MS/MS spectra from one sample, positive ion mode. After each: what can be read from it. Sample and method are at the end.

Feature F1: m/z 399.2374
[79.0548, 19.02] [C6H7+], [81.0705, 39.01] [C6H9+], [83.0860, 45.78] [C6H11+], [89.0602, 26.61] [C4H9O2+], [93.0705, 31.13] [C7H9+], [95.0496, 18.80] [C6H7O+], [95.0860, 31.71] [C7H11+], [97.0651, 17.27] [C6H9O+], [97.1016, 60.16] [C7H13+], [99.0444, 38.09] [C5H7O2+], [107.0859, 51.37] [C8H11+], [109.0662, 20.21], [109.1015, 97.17] [C8H13+], [111.0807, 41.11] [C7H11O+], [119.0858, 23.77] [C9H11+], [121.1015, 24.66] [C9H13+], [123.0804, 20.97] [C8H11O+], [125.0962, 100.00] [C8H13O+], [133.0860, 20.30], [133.1010, 17.52], [137.0963, 19.35] [C9H13O+], [147.1165, 17.47] [C11H15+], [149.0958, 17.14] [C10H13O+], [153.0927, 20.89], [175.0986, 20.52], [189.1120, 61.77] [C9H17O4+], [227.1271, 43.99] [C12H19O4+], [399.2398, 75.15] [C21H35O7+ precursor]
Call: The ion is C21H35O7+. This scan alone may not settle the call. (p = 0.90). Eluted at 4.2 min.

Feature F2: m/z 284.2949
[81.0704, 1.24] [C6H9+], [83.0867, 0.60], [85.0290, 0.69], [86.0969, 3.51] [C5H12N+], [91.0555, 0.63], [93.0702, 1.71] [C7H9+], [95.0859, 4.67] [C7H11+], [97.1024, 0.53], [99.0817, 0.52], [101.0600, 0.85], [107.0857, 0.66] [C8H11+], [109.1015, 3.10] [C8H13+], [111.0817, 0.54], [119.0856, 2.13], [121.1012, 0.69] [C9H13+], [125.0961, 0.67] [C8H13O+], [127.1117, 6.76] [C8H15O+], [128.1163, 0.59], [132.1019, 2.84], [133.1024, 0.54], [137.0960, 2.44], [155.1065, 11.14], [158.1901, 3.49] [C10H24N+], [172.1693, 1.61] [C10H22NO+], [240.2317, 0.79] [C15H30NO+ (C3H8 lost)], [249.1840, 0.61], [253.0852, 0.88], [284.2946, 100.00] [C18H38NO+ precursor]
Call: Ion formula probably C18H38NO+. (p = 0.72). Eluted at 4.2 min.

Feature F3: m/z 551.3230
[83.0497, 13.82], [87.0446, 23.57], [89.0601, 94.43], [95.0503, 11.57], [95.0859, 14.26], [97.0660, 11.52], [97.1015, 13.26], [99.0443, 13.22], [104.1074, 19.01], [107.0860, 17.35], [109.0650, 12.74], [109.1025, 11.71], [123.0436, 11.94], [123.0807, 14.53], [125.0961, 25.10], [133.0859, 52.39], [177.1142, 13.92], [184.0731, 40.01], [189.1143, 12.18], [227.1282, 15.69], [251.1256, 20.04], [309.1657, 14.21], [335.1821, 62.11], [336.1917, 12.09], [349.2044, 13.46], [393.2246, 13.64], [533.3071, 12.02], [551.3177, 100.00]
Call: Fragments with one fitting formula: 125.0961 C8H13O+, 123.0807 C8H11O+, 109.0650 C7H9O+, 107.0860 C8H11+, 104.1074 C5H14NO+, 99.0443 C5H7O2+, 97.1015 C7H13+, 95.0859 C7H11+, 89.0601 C4H9O2+, 87.0446 C4H7O2+, 83.0497 C5H7O+. Often a marker: 104.1074 (choline), 89.0601 (polyethylene glycol unit); isomers are possible. Eluted at 4.2 min.

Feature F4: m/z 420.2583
[81.0705, 11.38] [C6H9+], [83.0861, 22.12] [C6H11+], [89.0603, 11.46] [C4H9O2+], [93.0702, 10.68] [C7H9+], [95.0859, 52.93] [C7H11+], [97.1015, 25.24] [C7H13+], [107.0858, 13.65] [C8H11+], [109.1015, 22.02] [C8H13+], [111.0806, 15.47] [C7H11O+], [121.1012, 7.63] [C9H13+], [123.0420, 11.32], [123.0820, 8.33], [125.0961, 43.07] [C8H13O+], [159.1033, 11.21], [171.1016, 8.44] [C9H15O3+], [173.1171, 11.99] [C9H17O3+], [175.0966, 18.10] [C8H15O4+], [189.1120, 40.80] [C9H17O4+], [213.1118, 42.75] [C11H17O4+], [215.1276, 34.57] [C11H19O4+], [227.1274, 90.87] [C12H19O4+], [228.1312, 15.50], [229.1436, 22.60] [C12H21O4+], [231.1224, 24.88] [C11H19O5+], [245.1379, 38.18] [C12H21O5+], [385.2216, 100.00] [C20H33O7+ (H2O + NH3 lost)], [386.2250, 26.20], [403.2874, 10.85]
Call: Ion formula probably C20H38NO8+. Eluted at 4.1 min.

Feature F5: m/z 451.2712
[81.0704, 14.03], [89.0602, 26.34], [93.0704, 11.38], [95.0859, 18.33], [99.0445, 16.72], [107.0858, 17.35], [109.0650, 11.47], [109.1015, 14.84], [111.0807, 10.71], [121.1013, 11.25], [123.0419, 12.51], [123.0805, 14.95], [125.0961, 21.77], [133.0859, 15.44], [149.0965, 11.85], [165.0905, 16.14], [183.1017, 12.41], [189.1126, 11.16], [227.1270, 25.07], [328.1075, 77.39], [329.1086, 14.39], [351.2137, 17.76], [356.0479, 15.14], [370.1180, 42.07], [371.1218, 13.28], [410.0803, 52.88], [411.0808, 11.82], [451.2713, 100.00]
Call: Fragments with one fitting formula: 149.0965 C10H13O+, 125.0961 C8H13O+, 123.0805 C8H11O+, 121.1013 C9H13+, 111.0807 C7H11O+, 109.1015 C8H13+, 109.0650 C7H9O+, 107.0858 C8H11+, 99.0445 C5H7O2+, 95.0859 C7H11+, 93.0704 C7H9+, 89.0602 C4H9O2+, 81.0704 C6H9+. Often a marker: 89.0602 (polyethylene glycol unit); isomers are possible. Eluted at 4.1 min.

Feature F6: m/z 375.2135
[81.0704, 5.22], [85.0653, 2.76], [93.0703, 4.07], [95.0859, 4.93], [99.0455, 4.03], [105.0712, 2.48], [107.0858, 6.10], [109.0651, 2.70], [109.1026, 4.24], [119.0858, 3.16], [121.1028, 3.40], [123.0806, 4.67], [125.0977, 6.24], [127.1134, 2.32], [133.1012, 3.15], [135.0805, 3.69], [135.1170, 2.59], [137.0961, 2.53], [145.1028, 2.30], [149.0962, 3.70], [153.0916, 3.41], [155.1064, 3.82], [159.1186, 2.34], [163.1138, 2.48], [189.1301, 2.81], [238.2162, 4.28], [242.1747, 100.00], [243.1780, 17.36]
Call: Fragments with one fitting formula: 107.0858 C8H11+, 81.0704 C6H9+. Eluted at 4.1 min.

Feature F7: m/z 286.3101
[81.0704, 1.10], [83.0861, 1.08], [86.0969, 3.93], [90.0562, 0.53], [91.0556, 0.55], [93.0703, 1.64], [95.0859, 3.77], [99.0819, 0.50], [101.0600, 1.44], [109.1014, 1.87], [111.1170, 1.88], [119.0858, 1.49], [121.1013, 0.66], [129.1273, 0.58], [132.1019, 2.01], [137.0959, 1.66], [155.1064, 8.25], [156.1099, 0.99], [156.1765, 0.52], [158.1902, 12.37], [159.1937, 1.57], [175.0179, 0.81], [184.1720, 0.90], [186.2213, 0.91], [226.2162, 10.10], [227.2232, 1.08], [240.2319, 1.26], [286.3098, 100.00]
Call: The ion is C18H40NO+. This scan alone may not settle the call. Eluted at 4.1 min.

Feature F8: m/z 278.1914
[81.0704, 9.19] [C6H9+], [84.0812, 6.09] [C5H10N+], [91.0547, 29.49] [C7H7+], [93.0702, 6.74] [C7H9+], [95.0860, 7.65] [C7H11+], [105.0702, 27.49] [C8H9+], [107.0857, 9.08] [C8H11+], [109.0650, 8.04], [109.1015, 6.89] [C8H13+], [117.0700, 23.49] [C9H9+], [119.0871, 4.98], [121.1027, 7.21], [125.0977, 4.95], [133.1011, 6.43], [135.1167, 7.07] [C10H15+], [145.1030, 4.87], [149.0231, 13.49], [155.0855, 8.12] [C12H11+], [165.0697, 13.84] [C13H9+], [166.0732, 4.71], [175.1116, 4.66], [191.0855, 13.75] [C15H11+ (C5H13N lost)], [205.1043, 5.22], [218.1089, 5.14] [C17H14+•], [233.1322, 35.18] [C18H17+ (C2H7N lost)], [234.1392, 10.03], [261.1847, 7.60], [278.1900, 100.00] [C20H24N+ precursor]
Call: The ion is C20H24N+. This scan alone may not settle the call. (p = 0.93). Eluted at 4.1 min.

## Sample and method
Source given for the study: environmental samples
Acquired on: Q Exactive
Sample: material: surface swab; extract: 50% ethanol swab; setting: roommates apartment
Dataset: MS Human Habitat Group 4
MassIVE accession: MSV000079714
